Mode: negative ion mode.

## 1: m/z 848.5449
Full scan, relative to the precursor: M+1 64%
327.2333|100.0 "C22H31O2-"
253.2175|42.5 "C16H29O2-"
788.5125|35.2
686.1894|22.6
367.8941|20.0
116.0336|15.4
-> Probably PC 38:7, C46H78NO8P, as [M+HCOO]-. Confidence 0.81. Retention time: 849 s. CE 30.

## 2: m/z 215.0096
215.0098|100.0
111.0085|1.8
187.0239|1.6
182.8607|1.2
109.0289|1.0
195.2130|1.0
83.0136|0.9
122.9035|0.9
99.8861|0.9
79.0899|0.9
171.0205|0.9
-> Ion formula probably C10H3N2O4-. This scan alone may not settle the call. Retention time: 852 s. CE 30.

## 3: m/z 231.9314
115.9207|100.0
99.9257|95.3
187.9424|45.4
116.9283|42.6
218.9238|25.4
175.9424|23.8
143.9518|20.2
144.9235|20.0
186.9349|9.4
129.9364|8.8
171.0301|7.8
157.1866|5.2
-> Reads as inorganic or metal-containing ion. Confidence 0.80. Retention time: 853 s. CE 30.

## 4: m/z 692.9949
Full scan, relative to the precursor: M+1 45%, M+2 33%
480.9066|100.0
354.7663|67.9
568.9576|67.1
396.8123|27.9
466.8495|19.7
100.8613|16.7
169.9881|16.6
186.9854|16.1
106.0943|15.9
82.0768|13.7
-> Reads as inorganic or metal-containing ion. Confidence 0.80. Retention time: 854 s. CE 30.

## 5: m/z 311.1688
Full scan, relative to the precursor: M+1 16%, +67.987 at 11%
311.1687|100.0 "C17H27O3S- precursor"
183.0125|4.6 "C8H7O3S-"
134.8892|2.0
85.9172|1.8
-> [M-H]- of C17H28O3S; a weak lead is C11-LAS, CCCCCCC(CCCC)c1ccc(S(=O)(=O)O)cc1 or something close to it. Confidence 0.53. Retention time: 858 s. CE 30.
Structure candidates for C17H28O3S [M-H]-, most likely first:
  C11-LAS, CCCCCCC(CCCC)c1ccc(S(=O)(=O)O)cc1 0.35
  4-undecan-3-ylbenzenesulfonic acid, CCCCCCCCC(CC)c1ccc(S(=O)(=O)O)cc1 0.06
  other 0.59

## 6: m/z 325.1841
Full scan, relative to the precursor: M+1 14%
325.1845|100.0 "C18H29O3S- precursor"
183.0124|7.1 "C8H7O3S-"
105.0008|2.0 "C3H5O2S-"
75.8779|2.0
65.0027|1.6 "C4HO-"
-> Ion formula probably C18H29O3S-. Confidence 0.55. Retention time: 860 s. CE 30.
Structure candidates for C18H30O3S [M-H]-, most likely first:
  Dodecylbenzenesulfonic acid, CCCCCCCCCCCCc1ccc(S(=O)(=O)O)cc1 0.30
  2-dodecylbenzenesulfonic acid, CCCCCCCCCCCCc1ccccc1S(=O)(=O)O 0.04
  other 0.66

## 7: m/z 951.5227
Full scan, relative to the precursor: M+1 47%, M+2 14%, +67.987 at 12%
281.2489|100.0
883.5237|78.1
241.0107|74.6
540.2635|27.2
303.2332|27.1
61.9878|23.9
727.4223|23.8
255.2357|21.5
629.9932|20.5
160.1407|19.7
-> The ion is C48H81NaO15P-. Another ion of the same compound would help confirm this. Retention time: 862 s. CE 30.

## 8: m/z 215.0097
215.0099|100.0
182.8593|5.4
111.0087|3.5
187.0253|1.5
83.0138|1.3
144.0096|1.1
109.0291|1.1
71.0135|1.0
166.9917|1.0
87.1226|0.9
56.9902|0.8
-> Ion formula probably C10H3N2O4-. Retention time: 863 s. CE 30.

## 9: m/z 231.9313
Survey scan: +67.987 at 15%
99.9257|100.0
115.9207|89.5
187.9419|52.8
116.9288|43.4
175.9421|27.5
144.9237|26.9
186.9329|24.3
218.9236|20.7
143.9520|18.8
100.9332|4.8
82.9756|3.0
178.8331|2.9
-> Reads as inorganic or metal-containing ion. Confidence 0.80. Retention time: 864 s. CE 30.

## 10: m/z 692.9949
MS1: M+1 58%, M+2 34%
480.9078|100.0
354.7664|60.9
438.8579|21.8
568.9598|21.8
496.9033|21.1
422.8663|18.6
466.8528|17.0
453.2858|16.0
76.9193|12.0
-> Reads as inorganic or metal-containing ion. Confidence 0.80. Retention time: 864 s. CE 30.

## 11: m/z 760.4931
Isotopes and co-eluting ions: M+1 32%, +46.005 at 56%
253.2177|100.0 "C16H29O2-"
303.2328|49.1 "C20H31O2-"
153.8324|38.8
115.9697|37.4
140.0120|37.2 "C2H7NO4P-"
111.9742|34.3
52.0020|32.9
-> Ion formula probably C43H71NO8P-. Confidence 0.56. Retention time: 865 s. CE 30.

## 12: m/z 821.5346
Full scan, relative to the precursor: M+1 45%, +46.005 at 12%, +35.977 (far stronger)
281.2487|100.0 "C18H33O2-"
329.2480|34.4 "C22H33O2-"
99.9706|8.0
524.8976|7.9
251.9295|7.7
135.9812|7.6
259.8938|7.6
198.7678|7.1
69.0882|7.0
-> C46H78O10P-; most likely C46H79O10P as [M-H]-. No structure assigned. Class: Glycerophospholipids. Confidence 0.83. Retention time: 865 s. CE 30.

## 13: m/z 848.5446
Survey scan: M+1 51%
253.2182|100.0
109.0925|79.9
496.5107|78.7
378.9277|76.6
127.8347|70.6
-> Probably PC 38:7, C46H78NO8P, as [M+HCOO]-. Some main peaks are unassigned, so the spectrum may be mixed. Retention time: 865 s. CE 30.

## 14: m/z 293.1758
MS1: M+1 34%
221.1545|100.0 "C14H21O2-"
236.1054|92.8 "C13H16O4-•"
220.1470|44.7 "C14H20O2-•"
293.1768|22.6 "C17H25O4- precursor"
193.1598|22.1 "C13H21O-"
249.1858|5.9 "C16H25O2-"
192.1156|3.6
136.0891|3.5
236.1287|3.5
71.0136|3.4
58.8893|2.6
73.0397|2.4
60.0444|2.2
-> Likely CC(C)(C)C1=CC(O)(CCC(=O)O)C=C(C(C)(C)C)C1=O or a close isomer (C17H26O4, [M-H]-). Confidence 0.82. Retention time: 866 s. CE 30.
Structure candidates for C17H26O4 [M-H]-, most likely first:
  CC(C)(C)C1=CC(O)(CCC(=O)O)C=C(C(C)(C)C)C1=O 0.44
  other 0.56

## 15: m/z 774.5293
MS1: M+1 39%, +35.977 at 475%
227.2016|100.0 "C14H27O2-"
279.2328|79.3 "C18H31O2-"
714.5023|30.6
253.2168|29.5 "C16H29O2-"
529.5958|8.3
539.6400|8.0
65.0971|7.2
640.8988|7.1
187.9731|6.8
116.8749|6.3
-> C41H77NO10P-; most likely C40H76NO8P as [M+HCOO]-. No structure assigned. Class: Glycerophospholipids. Confidence 0.94. Retention time: 867 s. CE 30.

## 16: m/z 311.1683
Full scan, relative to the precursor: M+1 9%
311.1689|100.0 "C17H27O3S- precursor"
183.0121|8.8 "C8H7O3S-"
174.9555|3.6
205.2040|1.7
121.0279|1.5
-> Ion formula probably C17H27O3S-. Confidence 0.64. Retention time: 868 s. CE 30.
Structure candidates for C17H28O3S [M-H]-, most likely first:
  C11-LAS, CCCCCCC(CCCC)c1ccc(S(=O)(=O)O)cc1 0.30
  4-undecan-3-ylbenzenesulfonic acid, CCCCCCCCC(CC)c1ccc(S(=O)(=O)O)cc1 0.04
  4-undecylbenzenesulfonic acid, CCCCCCCCCCCc1ccc(S(=O)(=O)O)cc1 0.03
  other 0.63

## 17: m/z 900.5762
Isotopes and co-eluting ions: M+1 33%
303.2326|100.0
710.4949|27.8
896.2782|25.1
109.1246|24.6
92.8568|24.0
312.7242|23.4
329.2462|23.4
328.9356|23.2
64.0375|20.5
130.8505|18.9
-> Probably PC 42:9, C50H82NO8P, as [M+HCOO]-. Some main peaks are unassigned, so the spectrum may be mixed. Retention time: 870 s. CE 30.

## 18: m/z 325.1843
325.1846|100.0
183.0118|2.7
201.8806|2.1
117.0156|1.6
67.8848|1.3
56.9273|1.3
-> Ion formula probably C18H29O3S-. Retention time: 871 s. CE 30.

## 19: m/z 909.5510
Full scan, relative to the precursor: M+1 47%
281.2491|100.0 "C18H33O2-"
241.0117|48.5 "C6H10O8P-"
909.5461|32.3 "C49H82O13P- precursor"
489.1888|26.0 "C22H34O10P-"
78.9590|23.2 "O3P-"
223.0021|21.7 "C6H8O7P-"
345.1238|21.3
445.9014|21.1
341.8087|20.7
254.2802|20.0
115.0890|19.6
-> Probably PI 40:6, C49H83O13P, as [M-H]-. Confidence 0.72. Retention time: 873 s. CE 30.

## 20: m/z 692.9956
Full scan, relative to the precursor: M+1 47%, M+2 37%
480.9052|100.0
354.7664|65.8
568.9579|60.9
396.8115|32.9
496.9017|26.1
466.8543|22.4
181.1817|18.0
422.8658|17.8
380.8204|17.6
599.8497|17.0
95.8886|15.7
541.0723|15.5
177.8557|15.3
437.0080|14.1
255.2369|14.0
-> Reads as inorganic or metal-containing ion. Confidence 0.80. Retention time: 874 s. CE 30.

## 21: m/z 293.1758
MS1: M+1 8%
221.1547|100.0 "C14H21O2-"
236.1054|92.4 "C13H16O4-•"
220.1467|45.7 "C14H20O2-•"
193.1597|24.9 "C13H21O-"
293.1777|15.4 "C17H25O4- precursor"
249.1871|12.9
192.1163|12.1 "C12H16O2-•"
233.0086|5.2
71.0139|3.8
96.9602|3.4
136.0893|3.3
63.0718|3.3
72.8885|2.8
94.9901|2.8
-> Likely CC(C)(C)C1=CC(O)(CCC(=O)O)C=C(C(C)(C)C)C1=O or a close isomer (C17H26O4, [M-H]-). Confidence 0.83. Retention time: 876 s. CE 30.
Structure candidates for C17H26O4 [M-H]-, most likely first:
  CC(C)(C)C1=CC(O)(CCC(=O)O)C=C(C(C)(C)C)C1=O 0.44
  other 0.56

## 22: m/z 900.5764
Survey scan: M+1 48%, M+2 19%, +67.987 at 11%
305.2489|100.0 "C20H33O2-"
840.5409|9.2
203.8333|9.2
226.9247|8.3
88.9839|8.2
353.1515|7.9 "C18H26O5P-"
100.0153|7.8
62.9013|7.6
123.0607|7.5
54.0762|5.8
-> Probably PC 42:9, C50H82NO8P, as [M+HCOO]-. Confidence 0.81. Retention time: 880 s. CE 30.

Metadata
Instrument: Thermo Q Exactive Orbitrap
Preparation in this study: Heart tissue (15 mg) extracted with 90% isopropanol, dried, reconstituted in acetonitrile/isopropanol/water with Splash Lipidomix standards. C18 reversed-phase UHPLC, Q Exactive Orbitrap, data-dependent MS/MS, positive and negative mode in separate runs.
Method: negative mode
Run type: pooled QC
Run details: sample source: Heart; genotype: CHCHD10 S55L Het; treatment: High Fat Diet
Study: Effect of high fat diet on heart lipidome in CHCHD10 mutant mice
